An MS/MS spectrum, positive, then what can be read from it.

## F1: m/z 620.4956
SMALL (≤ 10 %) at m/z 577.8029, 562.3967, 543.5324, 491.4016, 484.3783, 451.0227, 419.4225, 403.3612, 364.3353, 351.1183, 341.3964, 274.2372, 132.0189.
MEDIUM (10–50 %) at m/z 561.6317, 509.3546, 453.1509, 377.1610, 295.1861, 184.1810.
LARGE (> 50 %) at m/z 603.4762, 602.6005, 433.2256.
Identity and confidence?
The ion is C34H71NO6P+. A better scan would help confirm this. Some main peaks are unassigned, so the spectrum may be mixed. Retention 3035 s.

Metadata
Species: Homo sapiens
MS platform: LTQ Orbitrap Velos
Method: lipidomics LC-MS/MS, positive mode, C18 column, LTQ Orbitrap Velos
Time: 12 h
Strain: Calu-3
Extract: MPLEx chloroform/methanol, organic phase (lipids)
Material: cultured lung cells, lipid extract
Treatment: pandemic H1N1 influenza virus (Cal04)
Project: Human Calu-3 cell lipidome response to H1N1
